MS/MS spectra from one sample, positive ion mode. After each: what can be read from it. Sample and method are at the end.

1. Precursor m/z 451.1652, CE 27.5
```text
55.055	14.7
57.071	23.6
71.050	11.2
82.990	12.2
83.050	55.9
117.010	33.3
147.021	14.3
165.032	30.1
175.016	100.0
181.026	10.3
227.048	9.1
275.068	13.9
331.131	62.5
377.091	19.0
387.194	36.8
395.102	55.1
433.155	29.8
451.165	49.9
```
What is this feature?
Best ion formula, uncertain: C19H33O8P2+.
Annotated peaks: m/z 451.165 C19H33O8P2+ precursor; m/z 433.155 C19H31O7P2+ (H2O lost); m/z 395.102 C15H25O8P2+ (C4H8 lost); m/z 377.091 C15H23O7P2+ (C4H10O lost); m/z 227.048 C10H12O4P+; m/z 181.026 C5H10O5P+; m/z 175.016 C6H8O4P+; m/z 165.032 C5H10O4P+; m/z 147.021 C5H8O3P+; m/z 83.050 C5H7O+; m/z 82.990 H4O3P+; m/z 71.050 C4H7O+; m/z 57.071 C4H9+; m/z 55.055 C4H7+

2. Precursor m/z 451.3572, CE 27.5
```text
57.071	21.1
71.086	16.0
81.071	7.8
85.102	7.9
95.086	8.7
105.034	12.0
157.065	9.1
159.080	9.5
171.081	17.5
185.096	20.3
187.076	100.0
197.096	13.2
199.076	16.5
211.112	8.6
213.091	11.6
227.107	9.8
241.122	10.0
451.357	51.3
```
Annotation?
Tentatively Phylloquinone, CC(=CCC1=C(C)C(=O)c2ccccc2C1=O)CCCC(C)CCCC(C)CCCC(C)C or a related isomer (C31H46O2, [M+H]+).
Annotated peaks: m/z 451.357 C31H47O2+ precursor; m/z 241.122 C16H17O2+; m/z 227.107 C15H15O2+; m/z 213.091 C14H13O2+; m/z 211.112 C15H15O+; m/z 199.076 C13H11O2+; m/z 197.096 C14H13O+; m/z 187.076 C12H11O2+; m/z 185.096 C13H13O+; m/z 171.081 C12H11O+; m/z 159.080 C11H11O+; m/z 157.065 C11H9O+; m/z 105.034 C7H5O+; m/z 95.086 C7H11+; m/z 85.102 C6H13+; m/z 81.071 C6H9+; m/z 71.086 C5H11+; m/z 57.071 C4H9+
Possible structures for C31H46O2 [M+H]+ (probability): Phylloquinone, CC(=CCC1=C(C)C(=O)c2ccccc2C1=O)CCCC(C)CCCC(C)CCCC(C)C 0.56; CC(=CCC1=C(C)C(=O)c2ccccc2C1=O)CCCC(C)CCC(C)CCCCC(C)C 0.13; Cc1c2c(c3ccccc3c1O)OC(C)(CCCC(C)CCCC(C)CCCC(C)C)C=C2 0.06; something else 0.25

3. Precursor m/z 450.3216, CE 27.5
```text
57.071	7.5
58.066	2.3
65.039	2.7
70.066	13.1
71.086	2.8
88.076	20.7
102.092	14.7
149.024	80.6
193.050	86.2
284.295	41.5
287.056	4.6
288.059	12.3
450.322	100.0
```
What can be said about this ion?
Best ion formula, uncertain: C26H44NO5+.
Annotated peaks: m/z 450.322 C26H44NO5+ precursor; m/z 284.295 C18H38NO+; m/z 193.050 C10H9O4+; m/z 149.024 C8H5O3+; m/z 102.092 C5H12NO+; m/z 88.076 C4H10NO+; m/z 70.066 C4H8N+; m/z 57.071 C4H9+
Possible structures for C26H43NO5 [M+H]+ (probability): CCCCCCCCCCCCCCN(CCO)CCOC(=O)c1ccc(C(=O)O)cc1 (in silico) 0.12; something else 0.88

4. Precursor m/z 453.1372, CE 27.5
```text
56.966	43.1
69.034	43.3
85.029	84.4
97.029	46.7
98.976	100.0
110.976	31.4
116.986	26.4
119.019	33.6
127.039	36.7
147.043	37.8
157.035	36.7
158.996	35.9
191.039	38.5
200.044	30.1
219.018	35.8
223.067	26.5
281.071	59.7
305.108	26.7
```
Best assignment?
Small ions: 127.039 C6H7O3+, 97.029 C5H5O2+, 85.029 C4H5O2+. Formula: undetermined. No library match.

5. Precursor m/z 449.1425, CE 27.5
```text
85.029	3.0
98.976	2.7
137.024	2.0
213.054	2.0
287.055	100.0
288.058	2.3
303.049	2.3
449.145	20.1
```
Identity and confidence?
Best ion formula, uncertain: C20H26NaO10+. This spectrum alone may not be enough to confirm it.

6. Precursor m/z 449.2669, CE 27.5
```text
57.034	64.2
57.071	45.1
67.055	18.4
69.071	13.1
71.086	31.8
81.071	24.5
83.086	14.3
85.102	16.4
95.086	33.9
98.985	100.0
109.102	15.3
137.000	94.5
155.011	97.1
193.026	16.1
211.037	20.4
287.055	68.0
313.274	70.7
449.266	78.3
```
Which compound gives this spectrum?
Small ions: 109.102 C8H13+, 95.086 C7H11+, 85.102 C6H13+, 83.086 C6H11+, 81.071 C6H9+, 71.086 C5H11+, 69.071 C5H9+. Candidate ion formulas, none certain: C22H42O7P+ (score 0.21, explains 71%). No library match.

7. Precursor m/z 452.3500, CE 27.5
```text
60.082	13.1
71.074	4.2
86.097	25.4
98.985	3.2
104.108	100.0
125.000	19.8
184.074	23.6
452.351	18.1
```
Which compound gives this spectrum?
Tentatively 8-decoxyoctyl 2-(trimethylazaniumyl)ethyl phosphate, CCCCCCCCCCOCCCCCCCCOP(=O)([O-])OCC[N+](C)(C)C or a related isomer (C23H50NO5P, [M+H]+).
Annotated peaks: m/z 452.351 C23H51NO5P+ precursor; m/z 184.074 C5H15NO4P+; m/z 125.000 C2H6O4P+; m/z 104.108 C5H14NO+; m/z 86.097 C5H12N+; m/z 60.082 C3H10N+

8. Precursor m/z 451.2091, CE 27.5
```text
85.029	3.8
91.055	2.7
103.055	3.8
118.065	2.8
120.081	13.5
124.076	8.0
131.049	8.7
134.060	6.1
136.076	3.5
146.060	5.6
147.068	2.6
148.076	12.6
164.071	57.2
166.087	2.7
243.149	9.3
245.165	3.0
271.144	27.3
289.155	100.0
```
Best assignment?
Best ion formula, uncertain: C22H31N2O8+.
Annotated peaks: m/z 289.155 C16H21N2O3+; m/z 271.144 C16H19N2O2+; m/z 243.149 C15H19N2O+; m/z 164.071 C9H10NO2+; m/z 148.076 C9H10NO+; m/z 146.060 C9H8NO+; m/z 134.060 C8H8NO+; m/z 131.049 C9H7O+; m/z 124.076 C7H10NO+; m/z 120.081 C8H10N+

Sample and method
Species named by the depositors: Euonymus alatus
Instrument: Q Exactive
Study: Reference metabolome of Euonymus alatus, several tissues, redundant spectra removed
